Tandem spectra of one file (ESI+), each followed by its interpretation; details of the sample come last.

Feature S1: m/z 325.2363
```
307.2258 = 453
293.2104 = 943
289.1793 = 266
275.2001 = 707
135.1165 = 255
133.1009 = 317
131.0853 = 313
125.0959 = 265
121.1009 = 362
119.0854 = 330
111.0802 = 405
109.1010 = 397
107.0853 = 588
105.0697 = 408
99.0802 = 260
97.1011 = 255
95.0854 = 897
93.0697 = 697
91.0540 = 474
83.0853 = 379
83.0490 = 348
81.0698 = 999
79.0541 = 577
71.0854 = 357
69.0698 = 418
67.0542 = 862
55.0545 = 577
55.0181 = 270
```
A weak lead: FA 18:3;O2 methyl ester, C19H32O4, [M+H]+. Estimated probability 0.61. It comes off at 2.8 min.
Fragment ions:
  55.0181 C3H3O+
  55.0545 C4H7+
  67.0542 C5H7+
  69.0698 C5H9+
  71.0854 C5H11+
  79.0541 C6H7+
  81.0698 C6H9+
  83.0490 C5H7O+
  83.0853 C6H11+
  91.0540 C7H7+
  93.0697 C7H9+
  95.0854 C7H11+
  97.1011 C7H13+
  99.0802 C6H11O+
  105.0697 C8H9+
  107.0853 C8H11+
  109.1010 C8H13+
  111.0802 C7H11O+
  119.0854 C9H11+
  121.1009 C9H13+
  125.0959 C8H13O+
  131.0853 C10H11+
  133.1009 C10H13+
  135.1165 C10H15+
  275.2001 C18H27O2+
  293.2104 C18H29O3+
  307.2258 C19H31O3+

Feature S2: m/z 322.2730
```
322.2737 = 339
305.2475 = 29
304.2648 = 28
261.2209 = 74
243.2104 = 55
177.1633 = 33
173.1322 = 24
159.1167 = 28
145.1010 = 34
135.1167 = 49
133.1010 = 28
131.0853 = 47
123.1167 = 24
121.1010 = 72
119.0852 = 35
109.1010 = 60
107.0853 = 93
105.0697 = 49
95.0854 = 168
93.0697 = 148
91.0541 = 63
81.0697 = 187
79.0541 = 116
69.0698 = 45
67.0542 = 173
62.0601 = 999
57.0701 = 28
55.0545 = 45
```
A weak lead: NAE 18:3, C20H35NO2, [M+H]+. Estimated probability 0.98. It comes off at 2.8 min.
Fragment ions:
  55.0545 C4H7+
  62.0601 C2H8NO+
  67.0542 C5H7+
  69.0698 C5H9+
  79.0541 C6H7+
  81.0697 C6H9+
  91.0541 C7H7+
  93.0697 C7H9+
  95.0854 C7H11+
  105.0697 C8H9+
  107.0853 C8H11+
  109.1010 C8H13+
  121.1010 C9H13+
  131.0853 C10H11+
  135.1167 C10H15+
  243.2104 C18H27+
  261.2209 C18H29O+
  322.2737 C20H36NO2+ precursor

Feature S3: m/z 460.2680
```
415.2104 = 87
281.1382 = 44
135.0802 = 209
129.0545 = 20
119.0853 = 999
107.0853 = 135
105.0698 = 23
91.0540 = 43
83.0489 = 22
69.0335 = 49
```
Ranked ion formulas (unconfirmed): C26H38NO6+, score 0.87. Under C26H38NO6+: main product ions: 415.2104 C24H31O6+, 281.1382 C15H21O5+, 135.0802 C9H11O+, 119.0853 C9H11+, 107.0853 C8H11+, 91.0540 C7H7+, 69.0335 C4H5O+. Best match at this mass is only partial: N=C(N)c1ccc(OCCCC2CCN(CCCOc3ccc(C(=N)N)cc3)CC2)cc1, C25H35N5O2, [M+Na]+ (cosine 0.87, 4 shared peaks). It comes off at 2.9 min.

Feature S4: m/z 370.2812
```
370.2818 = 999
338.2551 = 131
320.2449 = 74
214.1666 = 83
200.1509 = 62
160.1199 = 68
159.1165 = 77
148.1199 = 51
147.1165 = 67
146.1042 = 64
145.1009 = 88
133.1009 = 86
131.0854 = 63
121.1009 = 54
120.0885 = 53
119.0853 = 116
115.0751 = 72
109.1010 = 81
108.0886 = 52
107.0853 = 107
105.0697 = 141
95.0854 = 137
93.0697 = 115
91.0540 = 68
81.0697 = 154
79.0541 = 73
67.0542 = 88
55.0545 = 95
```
Ion C25H37O2+, likely [M+H-2H2O]+ of C25H40O4; structure open. Class: Steroids and steroid derivatives. The selected precursor is its M+1 isotope peak. Estimated probability 0.75. It comes off at 2.9 min.

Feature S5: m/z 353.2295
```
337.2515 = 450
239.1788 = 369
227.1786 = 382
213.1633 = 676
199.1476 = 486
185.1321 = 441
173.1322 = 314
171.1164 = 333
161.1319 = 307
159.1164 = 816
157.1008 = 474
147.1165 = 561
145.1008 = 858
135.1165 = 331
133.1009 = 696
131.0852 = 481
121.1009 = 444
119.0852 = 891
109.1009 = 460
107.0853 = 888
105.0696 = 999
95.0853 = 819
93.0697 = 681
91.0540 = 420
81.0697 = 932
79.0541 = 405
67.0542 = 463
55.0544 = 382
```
Ion formula probably C18H34NaO5+. Estimated probability 0.76. It comes off at 2.9 min.
Fragment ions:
  55.0544 C4H7+
  67.0542 C5H7+
  79.0541 C6H7+
  81.0697 C6H9+
  91.0540 C7H7+
  93.0697 C7H9+
  95.0853 C7H11+
  105.0696 C8H9+
  107.0853 C8H11+
  109.1009 C8H13+
  119.0852 C9H11+
  121.1009 C9H13+
  131.0852 C10H11+
  133.1009 C10H13+
  135.1165 C10H15+
  145.1008 C11H13+
  147.1165 C11H15+
  157.1008 C12H13+
  159.1164 C12H15+
  161.1319 C12H17+
  171.1164 C13H15+
  173.1322 C13H17+
  185.1321 C14H17+
  199.1476 C15H19+
  213.1633 C16H21+
  227.1786 C17H23+

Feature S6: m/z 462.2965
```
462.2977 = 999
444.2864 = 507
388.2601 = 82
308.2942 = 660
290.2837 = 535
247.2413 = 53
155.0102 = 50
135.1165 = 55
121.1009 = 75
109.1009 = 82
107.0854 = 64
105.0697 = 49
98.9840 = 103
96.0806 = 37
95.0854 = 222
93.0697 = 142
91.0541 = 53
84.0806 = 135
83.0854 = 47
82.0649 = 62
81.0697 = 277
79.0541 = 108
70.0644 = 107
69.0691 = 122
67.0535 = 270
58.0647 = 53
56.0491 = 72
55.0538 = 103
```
Likely the lipid LPE O-18:3 (C23H44NO6P, [M+H]+). Estimated probability 0.85. It comes off at 2.9 min.
Fragment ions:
  55.0538 C4H7+
  56.0491 C3H6N+
  58.0647 C3H8N+
  67.0535 C5H7+
  69.0691 C5H9+
  70.0644 C4H8N+
  79.0541 C6H7+
  81.0697 C6H9+
  82.0649 C5H8N+
  83.0854 C6H11+
  84.0806 C5H10N+
  91.0541 C7H7+
  93.0697 C7H9+
  95.0854 C7H11+
  96.0806 C6H10N+
  98.9840 H4O4P+
  105.0697 C8H9+
  107.0854 C8H11+
  109.1009 C8H13+
  121.1009 C9H13+
  135.1165 C10H15+
  155.0102 C3H8O5P+
  247.2413 C18H31+
  290.2837 C20H36N+
  308.2942 C20H38NO+
  388.2601 C20H39NO4P+
  444.2864 C23H43NO5P+
  462.2977 C23H45NO6P+ precursor

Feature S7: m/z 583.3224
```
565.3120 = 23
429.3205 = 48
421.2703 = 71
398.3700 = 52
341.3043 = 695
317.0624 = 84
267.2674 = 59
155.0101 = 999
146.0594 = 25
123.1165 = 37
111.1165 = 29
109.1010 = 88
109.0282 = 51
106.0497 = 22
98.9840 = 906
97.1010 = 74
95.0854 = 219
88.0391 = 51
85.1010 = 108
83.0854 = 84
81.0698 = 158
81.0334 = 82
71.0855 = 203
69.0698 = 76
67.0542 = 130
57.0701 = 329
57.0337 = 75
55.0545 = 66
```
A weak lead: LPI 18:0, C27H53O12P, [M+H-H2O]+. Estimated probability 0.53. It comes off at 2.9 min.
Fragment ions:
  55.0545 C4H7+
  57.0337 C3H5O+
  57.0701 C4H9+
  67.0542 C5H7+
  69.0698 C5H9+
  71.0855 C5H11+
  81.0334 C5H5O+
  81.0698 C6H9+
  83.0854 C6H11+
  85.1010 C6H13+
  95.0854 C7H11+
  97.1010 C7H13+
  98.9840 H4O4P+
  109.0282 C6H5O2+
  109.1010 C8H13+
  155.0101 C3H8O5P+
  267.2674 C18H35O+
  317.0624 C9H18O10P+
  341.3043 C21H41O3+
  421.2703 C21H42O6P+
  429.3205 C24H45O6+

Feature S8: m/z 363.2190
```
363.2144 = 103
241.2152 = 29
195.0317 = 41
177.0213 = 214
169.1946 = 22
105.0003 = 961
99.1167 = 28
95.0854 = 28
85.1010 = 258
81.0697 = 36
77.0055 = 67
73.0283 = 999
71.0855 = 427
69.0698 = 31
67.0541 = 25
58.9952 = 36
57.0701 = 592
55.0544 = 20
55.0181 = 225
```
Ion formula probably C18H35O5S+. Estimated probability 0.80. It comes off at 3.0 min.
Fragment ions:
  55.0181 C3H3O+
  57.0701 C4H9+
  71.0855 C5H11+
  73.0283 C3H5O2+
  77.0055 C2H5OS+
  85.1010 C6H13+
  105.0003 C3H5O2S+
  177.0213 C6H9O4S+
  195.0317 C6H11O5S+
Candidates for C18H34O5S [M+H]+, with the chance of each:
  CCCCCCCCCCCCOC(=O)CCS(=O)CCC(=O)O (in silico): 0.17
  not listed: 0.83

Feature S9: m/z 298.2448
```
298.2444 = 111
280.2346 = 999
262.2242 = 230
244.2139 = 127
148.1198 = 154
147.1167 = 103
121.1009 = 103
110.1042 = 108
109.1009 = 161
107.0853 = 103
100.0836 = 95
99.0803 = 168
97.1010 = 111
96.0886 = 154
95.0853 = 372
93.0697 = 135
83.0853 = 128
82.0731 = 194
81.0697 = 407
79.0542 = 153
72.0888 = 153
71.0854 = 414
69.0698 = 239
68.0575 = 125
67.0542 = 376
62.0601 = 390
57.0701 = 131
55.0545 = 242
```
Ion formula C18H33O3+; adduct and structure open. The selected precursor is its M+1 isotope peak. Estimated probability 0.98. It comes off at 3.0 min.

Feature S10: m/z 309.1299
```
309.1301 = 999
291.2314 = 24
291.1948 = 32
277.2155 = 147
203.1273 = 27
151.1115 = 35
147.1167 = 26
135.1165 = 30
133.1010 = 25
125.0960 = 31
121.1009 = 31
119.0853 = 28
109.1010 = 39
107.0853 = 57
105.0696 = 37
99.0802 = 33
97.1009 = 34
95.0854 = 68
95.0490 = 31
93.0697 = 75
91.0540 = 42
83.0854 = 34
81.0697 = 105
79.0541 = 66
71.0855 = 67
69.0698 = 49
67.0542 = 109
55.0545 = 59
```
Ion formula probably C14H22NaO6+. This ion alone may not settle the call. Estimated probability 0.82. It comes off at 3.1 min.
Fragment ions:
  55.0545 C4H7+
  67.0542 C5H7+
  69.0698 C5H9+
  71.0855 C5H11+
  79.0541 C6H7+
  81.0697 C6H9+
  83.0854 C6H11+
  91.0540 C7H7+
  93.0697 C7H9+
  95.0490 C6H7O+
  95.0854 C7H11+
  97.1009 C7H13+
  99.0802 C6H11O+
  105.0696 C8H9+
  107.0853 C8H11+
  109.1010 C8H13+
  119.0853 C9H11+
  121.1009 C9H13+
  125.0960 C8H13O+
  133.1010 C10H13+
  135.1165 C10H15+
  147.1167 C11H15+
  151.1115 C10H15O+
  203.1273 C10H19O4+
  309.1301 C14H22NaO6+ precursor

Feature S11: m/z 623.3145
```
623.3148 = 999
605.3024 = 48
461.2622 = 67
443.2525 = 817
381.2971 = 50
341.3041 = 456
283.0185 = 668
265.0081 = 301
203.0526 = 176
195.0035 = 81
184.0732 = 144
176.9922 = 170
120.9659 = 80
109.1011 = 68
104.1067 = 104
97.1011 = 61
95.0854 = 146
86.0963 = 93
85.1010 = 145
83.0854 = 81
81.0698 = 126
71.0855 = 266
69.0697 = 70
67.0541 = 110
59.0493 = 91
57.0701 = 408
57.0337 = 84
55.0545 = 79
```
Mass differences fit C6H12O6 to 443.2525. Small ions: 109.1011 C8H13+, 104.1067 C5H14NO+, 97.1011 C7H13+, 95.0854 C7H11+, 86.0963 C5H12N+, 85.1010 C6H13+, 83.0854 C6H11+, 81.0698 C6H9+, 71.0855 C5H11+, 69.0697 C5H9+, 67.0541 C5H7+, 59.0493 C3H7O+, 57.0701 C4H9+, 57.0337 C3H5O+, 55.0545 C4H7+. It comes off at 3.1 min.

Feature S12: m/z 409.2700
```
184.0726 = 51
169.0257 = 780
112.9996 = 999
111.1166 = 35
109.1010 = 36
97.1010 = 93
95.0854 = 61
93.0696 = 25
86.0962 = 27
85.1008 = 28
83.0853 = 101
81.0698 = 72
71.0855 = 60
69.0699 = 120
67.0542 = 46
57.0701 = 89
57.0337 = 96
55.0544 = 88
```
Ion C20H42O6P+, likely [M+H]+ of C20H41O6P; structure open. Estimated probability 0.90. It comes off at 3.1 min.
Fragment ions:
  55.0544 C4H7+
  57.0337 C3H5O+
  57.0701 C4H9+
  67.0542 C5H7+
  69.0699 C5H9+
  71.0855 C5H11+
  81.0698 C6H9+
  83.0853 C6H11+
  95.0854 C7H11+
  97.1010 C7H13+
  112.9996 CH6O4P+
  169.0257 C4H10O5P+
Candidates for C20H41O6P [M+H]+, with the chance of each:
  CCCCCCCCCCCCCCCC1OCC(COP(=O)(O)OC)O1 (in silico): 0.19
  not listed: 0.81

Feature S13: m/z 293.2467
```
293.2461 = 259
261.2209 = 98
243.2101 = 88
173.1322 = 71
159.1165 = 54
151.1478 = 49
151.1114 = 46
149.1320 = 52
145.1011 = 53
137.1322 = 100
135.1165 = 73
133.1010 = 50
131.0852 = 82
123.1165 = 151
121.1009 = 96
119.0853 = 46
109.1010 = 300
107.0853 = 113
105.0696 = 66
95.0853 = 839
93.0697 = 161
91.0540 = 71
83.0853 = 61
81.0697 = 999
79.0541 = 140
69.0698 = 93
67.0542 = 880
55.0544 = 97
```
A weak lead: FA 18:3 methyl ester, C19H32O2, [M+H]+. Estimated probability 0.59. It comes off at 3.1 min.
Fragment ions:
  55.0544 C4H7+
  67.0542 C5H7+
  69.0698 C5H9+
  79.0541 C6H7+
  81.0697 C6H9+
  83.0853 C6H11+
  91.0540 C7H7+
  93.0697 C7H9+
  95.0853 C7H11+
  105.0696 C8H9+
  107.0853 C8H11+
  109.1010 C8H13+
  119.0853 C9H11+
  121.1009 C9H13+
  123.1165 C9H15+
  131.0852 C10H11+
  133.1010 C10H13+
  135.1165 C10H15+
  137.1322 C10H17+
  145.1011 C11H13+
  149.1320 C11H17+
  151.1114 C10H15O+
  151.1478 C11H19+
  159.1165 C12H15+
  243.2101 C18H27+
  261.2209 C18H29O+
  293.2461 C19H33O2+ precursor

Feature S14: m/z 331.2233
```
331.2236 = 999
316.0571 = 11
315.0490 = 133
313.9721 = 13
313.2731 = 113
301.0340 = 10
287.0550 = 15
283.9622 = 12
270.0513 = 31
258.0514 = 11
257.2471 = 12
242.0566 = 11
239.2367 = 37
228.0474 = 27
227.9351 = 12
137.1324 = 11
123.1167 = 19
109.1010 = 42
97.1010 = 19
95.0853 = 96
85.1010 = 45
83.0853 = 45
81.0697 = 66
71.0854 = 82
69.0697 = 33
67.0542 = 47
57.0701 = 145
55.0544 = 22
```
A weak lead: FA 18:3;O methyl ester, C19H32O3, [M+Na]+. This ion alone may not settle the call. Estimated probability 0.60. It comes off at 3.2 min.
Fragment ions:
  55.0544 C4H7+
  57.0701 C4H9+
  67.0542 C5H7+
  69.0697 C5H9+
  71.0854 C5H11+
  81.0697 C6H9+
  83.0853 C6H11+
  85.1010 C6H13+
  95.0853 C7H11+
  97.1010 C7H13+
  109.1010 C8H13+
  123.1167 C9H15+
  137.1324 C10H17+
  239.2367 C16H31O+
  331.2236 C19H32NaO3+ precursor

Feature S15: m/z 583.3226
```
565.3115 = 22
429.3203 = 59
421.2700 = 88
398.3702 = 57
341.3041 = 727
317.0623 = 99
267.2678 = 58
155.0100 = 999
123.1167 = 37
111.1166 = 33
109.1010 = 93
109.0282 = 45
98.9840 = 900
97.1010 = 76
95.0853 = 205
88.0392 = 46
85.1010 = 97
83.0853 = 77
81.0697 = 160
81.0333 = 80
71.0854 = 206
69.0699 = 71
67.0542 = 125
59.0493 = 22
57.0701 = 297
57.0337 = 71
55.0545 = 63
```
A weak lead: LPI 18:0, C27H53O12P, [M+H-H2O]+. Estimated probability 0.53. It comes off at 3.3 min.
Fragment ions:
  55.0545 C4H7+
  57.0337 C3H5O+
  57.0701 C4H9+
  67.0542 C5H7+
  69.0699 C5H9+
  71.0854 C5H11+
  81.0333 C5H5O+
  81.0697 C6H9+
  83.0853 C6H11+
  85.1010 C6H13+
  95.0853 C7H11+
  97.1010 C7H13+
  98.9840 H4O4P+
  109.0282 C6H5O2+
  109.1010 C8H13+
  155.0100 C3H8O5P+
  267.2678 C18H35O+
  317.0623 C9H18O10P+
  341.3041 C21H41O3+
  421.2700 C21H42O6P+
  429.3203 C24H45O6+

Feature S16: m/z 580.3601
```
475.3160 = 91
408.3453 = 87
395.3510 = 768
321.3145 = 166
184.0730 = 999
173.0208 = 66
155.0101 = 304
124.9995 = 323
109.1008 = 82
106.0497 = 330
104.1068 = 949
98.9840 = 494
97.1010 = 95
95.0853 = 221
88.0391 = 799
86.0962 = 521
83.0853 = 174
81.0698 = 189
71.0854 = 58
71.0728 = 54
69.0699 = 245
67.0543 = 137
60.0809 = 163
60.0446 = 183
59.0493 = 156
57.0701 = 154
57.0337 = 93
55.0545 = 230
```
A weak lead: LPS 22:1, C28H54NO9P, [M+H]+. Estimated probability 0.53. It comes off at 3.3 min.
Fragment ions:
  55.0545 C4H7+
  57.0337 C3H5O+
  57.0701 C4H9+
  59.0493 C3H7O+
  60.0446 C2H6NO+
  60.0809 C3H10N+
  67.0543 C5H7+
  69.0699 C5H9+
  71.0854 C5H11+
  81.0698 C6H9+
  83.0853 C6H11+
  86.0962 C5H12N+
  88.0391 C3H6NO2+
  95.0853 C7H11+
  97.1010 C7H13+
  98.9840 H4O4P+
  104.1068 C5H14NO+
  106.0497 C3H8NO3+
  109.1008 C8H13+
  124.9995 C2H6O4P+
  155.0101 C3H8O5P+
  173.0208 C3H10O6P+
  184.0730 C5H15NO4P+
  321.3145 C22H41O+
  395.3510 C25H47O3+
  408.3453 C25H46NO3+
  475.3160 C25H48O6P+

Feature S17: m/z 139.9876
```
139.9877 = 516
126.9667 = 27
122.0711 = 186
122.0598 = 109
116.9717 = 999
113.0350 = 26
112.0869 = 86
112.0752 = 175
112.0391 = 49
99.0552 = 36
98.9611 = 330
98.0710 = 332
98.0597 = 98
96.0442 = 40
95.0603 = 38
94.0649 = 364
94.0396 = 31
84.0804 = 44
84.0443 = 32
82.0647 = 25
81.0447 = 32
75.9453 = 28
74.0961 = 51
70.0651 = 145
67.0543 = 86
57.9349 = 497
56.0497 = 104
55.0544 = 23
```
Reads as inorganic or metal-containing ion. This scan alone may not settle the call. Estimated probability 0.78. It comes off at 3.3 min.

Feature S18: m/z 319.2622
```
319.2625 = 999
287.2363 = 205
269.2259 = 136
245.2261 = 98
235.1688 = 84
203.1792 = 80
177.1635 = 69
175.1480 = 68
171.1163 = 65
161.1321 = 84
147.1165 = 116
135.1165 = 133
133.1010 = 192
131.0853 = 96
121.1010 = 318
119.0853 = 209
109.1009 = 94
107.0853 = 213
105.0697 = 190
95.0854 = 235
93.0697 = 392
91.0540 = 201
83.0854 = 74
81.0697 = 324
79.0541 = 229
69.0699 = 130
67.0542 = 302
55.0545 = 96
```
A weak lead: FA 20:3;O methyl ester, C21H36O3, [M+H-H2O]+. Estimated probability 0.74. It comes off at 3.4 min.
Fragment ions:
  55.0545 C4H7+
  67.0542 C5H7+
  69.0699 C5H9+
  79.0541 C6H7+
  81.0697 C6H9+
  83.0854 C6H11+
  91.0540 C7H7+
  93.0697 C7H9+
  95.0854 C7H11+
  105.0697 C8H9+
  107.0853 C8H11+
  109.1009 C8H13+
  119.0853 C9H11+
  121.1010 C9H13+
  131.0853 C10H11+
  133.1010 C10H13+
  135.1165 C10H15+
  147.1165 C11H15+
  161.1321 C12H17+
  171.1163 C13H15+
  175.1480 C13H19+
  177.1635 C13H21+
  203.1792 C15H23+
  235.1688 C15H23O2+
  245.2261 C18H29+
  269.2259 C20H29+
  287.2363 C20H31O+
  319.2625 C21H35O2+ precursor

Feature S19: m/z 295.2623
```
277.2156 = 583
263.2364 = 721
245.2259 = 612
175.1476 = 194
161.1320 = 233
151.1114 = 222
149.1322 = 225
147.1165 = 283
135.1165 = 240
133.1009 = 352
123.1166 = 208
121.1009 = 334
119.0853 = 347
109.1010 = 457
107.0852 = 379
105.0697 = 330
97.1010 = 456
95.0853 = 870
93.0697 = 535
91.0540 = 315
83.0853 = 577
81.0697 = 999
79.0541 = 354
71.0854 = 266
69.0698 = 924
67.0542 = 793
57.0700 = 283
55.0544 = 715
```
A weak lead: FA 18:1;O methyl ester, C19H36O3, [M+H-H2O]+. Estimated probability 0.66. It comes off at 3.5 min.
Fragment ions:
  55.0544 C4H7+
  57.0700 C4H9+
  67.0542 C5H7+
  69.0698 C5H9+
  71.0854 C5H11+
  79.0541 C6H7+
  81.0697 C6H9+
  83.0853 C6H11+
  91.0540 C7H7+
  93.0697 C7H9+
  95.0853 C7H11+
  97.1010 C7H13+
  105.0697 C8H9+
  107.0852 C8H11+
  109.1010 C8H13+
  119.0853 C9H11+
  121.1009 C9H13+
  123.1166 C9H15+
  133.1009 C10H13+
  135.1165 C10H15+
  147.1165 C11H15+
  149.1322 C11H17+
  151.1114 C10H15O+
  161.1320 C12H17+
  245.2259 C18H29+
  263.2364 C18H31O+

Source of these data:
Source: Mus musculus
Acquired on: Q Exactive
Preparation in this study: Aqueous-organic mixed extraction of stomach tissue; reverse phase C8 LC, Q Exactive Plus, positive ESI, data-dependent MS2.
Material: stomach tissue
Stomach position: right
Method: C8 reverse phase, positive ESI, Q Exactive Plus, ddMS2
Time: 12 days
Health: uninfected
Data set: Mice GIMap Stomach Positive
